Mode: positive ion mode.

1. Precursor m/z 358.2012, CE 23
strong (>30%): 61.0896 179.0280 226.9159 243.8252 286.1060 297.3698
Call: Tentative composition C21H28NO4+. Some main peaks are unassigned, so the spectrum may be mixed. Retention time: 1573 s.

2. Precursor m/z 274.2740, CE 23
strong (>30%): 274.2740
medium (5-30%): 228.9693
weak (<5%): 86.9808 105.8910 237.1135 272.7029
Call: Tentative composition C16H36NO2+. Retention time: 1575 s.

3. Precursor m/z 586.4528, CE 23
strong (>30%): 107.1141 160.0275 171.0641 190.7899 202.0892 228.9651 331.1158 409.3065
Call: Composition C29H64NO10+; not identified further. This scan alone may not settle the call. Some main peaks are unassigned, so the spectrum may be mixed. Retention time: 1575 s.

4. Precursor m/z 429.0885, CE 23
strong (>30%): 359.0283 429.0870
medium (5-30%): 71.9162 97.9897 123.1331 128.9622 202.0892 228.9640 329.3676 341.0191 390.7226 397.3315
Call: Likely siloxane background ion. This scan alone may not settle the call. Retention time: 1575 s.

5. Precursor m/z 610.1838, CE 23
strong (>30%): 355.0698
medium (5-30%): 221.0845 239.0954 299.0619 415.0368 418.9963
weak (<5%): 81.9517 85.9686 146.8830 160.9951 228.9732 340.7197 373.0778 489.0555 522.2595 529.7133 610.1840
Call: Likely siloxane background ion. Retention time: 1576 s.

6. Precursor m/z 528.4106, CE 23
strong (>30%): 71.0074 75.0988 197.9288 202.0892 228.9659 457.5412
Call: Tentative composition C26H58NO9+. This scan alone may not settle the call. Some main peaks are unassigned, so the spectrum may be mixed. Retention time: 1576 s.

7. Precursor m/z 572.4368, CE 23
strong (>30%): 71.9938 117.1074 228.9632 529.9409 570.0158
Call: Tentative composition C28H62NO10+. This scan alone may not settle the call. Some main peaks are unassigned, so the spectrum may be mixed. Retention time: 1576 s.

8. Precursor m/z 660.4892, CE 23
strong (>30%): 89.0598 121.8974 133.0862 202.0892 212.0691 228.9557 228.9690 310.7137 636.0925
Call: Tentative composition C32H70NO12+. This scan alone may not settle the call. Retention time: 1576 s.

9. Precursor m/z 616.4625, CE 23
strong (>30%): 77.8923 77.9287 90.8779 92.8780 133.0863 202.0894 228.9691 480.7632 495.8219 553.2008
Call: Tentative composition C30H66NO11+. This scan alone may not settle the call. Some main peaks are unassigned, so the spectrum may be mixed. Retention time: 1576 s.

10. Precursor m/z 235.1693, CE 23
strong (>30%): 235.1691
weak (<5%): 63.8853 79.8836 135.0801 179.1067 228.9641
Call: Composition C15H23O2+; not identified further. This scan alone may not settle the call. Retention time: 1577 s.

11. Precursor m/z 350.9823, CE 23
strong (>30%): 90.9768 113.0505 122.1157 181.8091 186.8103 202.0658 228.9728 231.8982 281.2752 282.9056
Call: Likely inorganic or metal-containing ion. Retention time: 1578 s.

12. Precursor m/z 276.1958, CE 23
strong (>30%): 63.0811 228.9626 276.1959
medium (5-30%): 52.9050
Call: Tentative composition C17H26NO2+. Retention time: 1578 s.

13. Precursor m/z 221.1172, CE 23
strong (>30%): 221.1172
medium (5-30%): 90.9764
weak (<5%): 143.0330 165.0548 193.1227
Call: Composition C13H17O3+; not identified further. This scan alone may not settle the call. Retention time: 1578 s.

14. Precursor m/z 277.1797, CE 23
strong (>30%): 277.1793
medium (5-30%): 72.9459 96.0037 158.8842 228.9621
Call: Tentative composition C17H25O3+. This scan alone may not settle the call. Retention time: 1579 s.

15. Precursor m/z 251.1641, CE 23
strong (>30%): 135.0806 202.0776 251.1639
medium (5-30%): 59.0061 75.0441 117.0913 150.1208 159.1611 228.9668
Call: Unknown. Retention time: 1580 s.

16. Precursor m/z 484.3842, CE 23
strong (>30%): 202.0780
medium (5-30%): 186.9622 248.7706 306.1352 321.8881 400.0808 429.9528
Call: Tentative composition C24H54NO8+. This scan alone may not settle the call. The spectrum may be mixed. Retention time: 1580 s.

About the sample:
Organism or sample type: Homo sapiens
Mass spectrometer: Thermo Orbitrap Exploris 240
Study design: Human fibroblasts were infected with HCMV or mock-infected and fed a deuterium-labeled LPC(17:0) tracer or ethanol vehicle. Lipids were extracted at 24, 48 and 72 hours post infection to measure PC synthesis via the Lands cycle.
Treatment: mock infection
Strain: HFF-hTERT fibroblasts
Material: cultured fibroblast cells
Time: 24 hours post infection
This injection: chromatography: Reversed phase; Phenomenex Kinetex C18 (100 x 2.1mm,2.6um)
Study: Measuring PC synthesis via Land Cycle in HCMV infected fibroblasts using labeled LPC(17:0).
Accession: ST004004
